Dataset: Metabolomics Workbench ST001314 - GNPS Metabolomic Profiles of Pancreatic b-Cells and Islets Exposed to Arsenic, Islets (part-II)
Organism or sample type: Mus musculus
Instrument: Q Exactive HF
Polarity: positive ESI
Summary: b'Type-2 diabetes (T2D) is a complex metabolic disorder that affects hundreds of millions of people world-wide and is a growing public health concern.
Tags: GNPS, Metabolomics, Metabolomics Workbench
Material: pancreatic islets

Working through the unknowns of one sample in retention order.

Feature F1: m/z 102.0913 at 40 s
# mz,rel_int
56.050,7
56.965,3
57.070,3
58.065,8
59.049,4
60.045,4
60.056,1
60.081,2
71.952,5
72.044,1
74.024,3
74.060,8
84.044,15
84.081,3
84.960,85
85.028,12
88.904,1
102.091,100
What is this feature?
Tentative composition C5H12NO+.

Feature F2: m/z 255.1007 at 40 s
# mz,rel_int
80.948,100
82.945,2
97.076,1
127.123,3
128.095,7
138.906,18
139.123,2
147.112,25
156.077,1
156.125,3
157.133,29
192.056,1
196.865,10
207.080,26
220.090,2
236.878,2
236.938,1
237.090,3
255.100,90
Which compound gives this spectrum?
No confident match or formula.

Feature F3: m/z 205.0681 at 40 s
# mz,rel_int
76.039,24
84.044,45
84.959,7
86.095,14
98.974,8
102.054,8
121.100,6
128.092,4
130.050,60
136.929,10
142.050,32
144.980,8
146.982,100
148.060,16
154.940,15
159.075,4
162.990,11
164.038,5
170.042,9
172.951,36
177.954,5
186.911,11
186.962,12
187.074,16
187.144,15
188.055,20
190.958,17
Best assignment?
Unknown.

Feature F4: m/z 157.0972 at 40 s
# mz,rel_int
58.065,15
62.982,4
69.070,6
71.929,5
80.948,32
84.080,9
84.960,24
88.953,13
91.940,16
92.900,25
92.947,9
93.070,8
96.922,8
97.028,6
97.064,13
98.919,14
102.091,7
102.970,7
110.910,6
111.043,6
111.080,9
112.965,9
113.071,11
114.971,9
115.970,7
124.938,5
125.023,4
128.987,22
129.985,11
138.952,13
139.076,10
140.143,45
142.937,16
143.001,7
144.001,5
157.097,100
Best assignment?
Tentative composition C7H13N2O2+.

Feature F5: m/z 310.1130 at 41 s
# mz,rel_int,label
60.045,7,C2H6NO+
80.948,15,
82.945,11,
84.044,11,C4H6NO+
85.028,7,C4H5O2+
97.028,13,C5H5O2+
103.039,10,C4H7O3+
112.039,14,C5H6NO2+
121.028,36,C7H5O2+
126.055,10,C6H8NO2+
130.049,22,C5H8NO3+
142.051,9,
148.034,15,
148.061,24,C5H10NO4+
151.039,13,C8H7O3+
154.050,11,C7H8NO3+
156.078,9,
160.061,8,C6H10NO4+
164.924,12,
167.034,36,C8H7O4+
172.061,11,C7H10NO4+
179.035,18,
190.014,12,
196.060,15,C9H10NO4+
197.044,29,C9H9O5+
208.060,9,C10H10NO4+
214.071,10,C9H12NO5+
215.054,8,C9H11O6+
226.014,11,
226.071,26,C10H12NO5+
232.080,17,
246.098,10,
256.082,15,C11H14NO6+
274.034,9,
274.091,95,C11H16NO7+
292.102,100,C11H18NO8+
Which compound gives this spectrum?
[M+H]+ of C11H19NO9; best candidate, uncertain: N-acetylneuraminate, CC(=O)NC1C(O)CC(O)(C(=O)O)OC1C(O)C(O)CO. Confidence 0.61.
Structure candidates for C11H19NO9 [M+H]+, most likely first: N-acetylneuraminate, CC(=O)NC1C(O)CC(O)(C(=O)O)OC1C(O)C(O)CO (61%) | Aceneuramic acid, CC(=O)NC(C(O)CC(=O)C(=O)O)C(O)C(O)C(O)CO (8%) | CC(=O)NC(C(O)C(O)CO)C1OC(O)(C(=O)O)CC1O (4%) | CC(=O)NC1C(O)CC2(OC1C(O)C(O)CO)OC2(O)O (3%) | none of these (24%)

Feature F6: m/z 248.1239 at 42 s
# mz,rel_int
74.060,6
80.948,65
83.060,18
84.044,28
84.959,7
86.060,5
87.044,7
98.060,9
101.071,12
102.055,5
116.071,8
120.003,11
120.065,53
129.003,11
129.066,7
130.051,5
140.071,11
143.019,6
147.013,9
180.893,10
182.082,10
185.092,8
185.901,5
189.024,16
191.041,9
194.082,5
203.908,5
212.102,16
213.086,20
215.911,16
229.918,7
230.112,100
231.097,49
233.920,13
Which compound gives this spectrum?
Likely formula C9H17N3O5 ([M+H]+, ion C9H18N3O5+).

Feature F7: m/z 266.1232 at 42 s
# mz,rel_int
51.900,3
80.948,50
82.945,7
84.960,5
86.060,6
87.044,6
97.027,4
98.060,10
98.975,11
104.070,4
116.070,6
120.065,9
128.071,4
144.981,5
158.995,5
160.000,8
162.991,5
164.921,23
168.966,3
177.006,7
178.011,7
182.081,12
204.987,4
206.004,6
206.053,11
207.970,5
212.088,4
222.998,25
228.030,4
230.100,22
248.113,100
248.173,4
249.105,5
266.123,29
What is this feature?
Likely formula C10H19NO7 ([M+H]+, ion C10H20NO7+).

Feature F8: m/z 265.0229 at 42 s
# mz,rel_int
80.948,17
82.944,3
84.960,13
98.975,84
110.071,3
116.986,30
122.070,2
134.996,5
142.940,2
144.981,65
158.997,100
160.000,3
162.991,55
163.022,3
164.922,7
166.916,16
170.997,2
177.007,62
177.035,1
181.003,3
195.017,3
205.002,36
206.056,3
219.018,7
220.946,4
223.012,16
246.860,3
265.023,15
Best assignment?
Probably not a sample metabolite as such: calcium adduct ion, CaC7H13O8+. Confidence 0.92.

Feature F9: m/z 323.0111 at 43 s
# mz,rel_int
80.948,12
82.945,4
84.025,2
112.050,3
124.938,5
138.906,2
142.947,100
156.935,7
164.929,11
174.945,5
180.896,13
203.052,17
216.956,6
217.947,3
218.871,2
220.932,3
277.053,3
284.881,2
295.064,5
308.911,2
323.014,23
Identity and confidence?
Likely inorganic or metal-containing ion. Confidence 0.80.

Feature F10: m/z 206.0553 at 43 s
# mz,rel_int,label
80.948,69,
86.096,12,C5H12N+
90.948,7,
98.984,4,
136.931,3,
145.967,3,
146.982,100,C2H5NaO4P+
147.008,4,
154.941,5,
163.976,6,
170.913,11,
172.952,9,
177.957,6,
178.969,3,
187.917,3,
188.030,2,
188.883,3,
188.923,21,
189.012,5,
191.972,6,
206.055,47,C5H14NNaO4P+ (precursor)
Annotation?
[M+Na]+ of C5H14NO4P; a weak lead is Phosphocholine, C[N+](C)(C)CCOP(=O)([O-])O or something close to it. Confidence 0.52.
Structure candidates for C5H14NO4P [M+Na]+, most likely first: Phosphocholine, C[N+](C)(C)CCOP(=O)([O-])O (47%) | none of these (53%)

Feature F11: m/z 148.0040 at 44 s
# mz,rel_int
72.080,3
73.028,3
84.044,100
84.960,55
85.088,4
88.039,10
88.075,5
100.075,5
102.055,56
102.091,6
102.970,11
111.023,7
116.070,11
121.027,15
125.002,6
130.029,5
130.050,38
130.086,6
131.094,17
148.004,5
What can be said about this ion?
Tentative composition C2H7NNaO3S+. This ion alone may not settle the call. Much of the strong signal is not assigned to this ion.

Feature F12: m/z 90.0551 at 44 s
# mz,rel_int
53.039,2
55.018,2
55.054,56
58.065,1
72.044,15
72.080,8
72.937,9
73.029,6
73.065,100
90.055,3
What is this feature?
Tentative composition C3H8NO2+. Much of the strong signal is not assigned to this ion.

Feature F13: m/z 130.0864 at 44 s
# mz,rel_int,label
56.050,3,
58.065,4,C3H8N+
70.065,10,C4H8N+
74.096,3,
84.044,100,C4H6NO+
84.081,44,C5H10N+
84.960,65,
85.029,4,C4H5O2+
88.076,15,C4H10NO+
98.984,4,
102.970,12,
114.091,6,
116.966,10,
120.980,5,
130.085,35,C6H12NO2+ (precursor)
Which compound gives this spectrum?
Likely formula C6H11NO2 ([M+H]+, ion C6H12NO2+). Confidence 0.86.

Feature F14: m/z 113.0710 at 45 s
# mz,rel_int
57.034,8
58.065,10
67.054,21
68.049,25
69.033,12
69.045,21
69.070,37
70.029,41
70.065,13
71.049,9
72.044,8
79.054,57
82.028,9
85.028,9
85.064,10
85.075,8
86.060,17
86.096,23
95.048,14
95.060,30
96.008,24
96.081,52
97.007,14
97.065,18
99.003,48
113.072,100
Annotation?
Likely formula C5H8N2O ([M+H]+, ion C5H9N2O+).

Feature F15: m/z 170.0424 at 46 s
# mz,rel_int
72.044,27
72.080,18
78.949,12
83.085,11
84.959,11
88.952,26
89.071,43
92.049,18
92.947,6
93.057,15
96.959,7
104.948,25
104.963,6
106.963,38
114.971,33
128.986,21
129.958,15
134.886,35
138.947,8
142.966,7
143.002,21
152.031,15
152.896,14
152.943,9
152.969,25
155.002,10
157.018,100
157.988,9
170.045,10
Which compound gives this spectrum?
Tentative composition C5H9NNaO4+.

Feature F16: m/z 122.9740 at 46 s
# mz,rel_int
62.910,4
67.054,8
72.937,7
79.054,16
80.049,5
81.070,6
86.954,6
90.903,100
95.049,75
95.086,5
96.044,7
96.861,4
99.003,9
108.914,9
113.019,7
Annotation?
Unassigned.
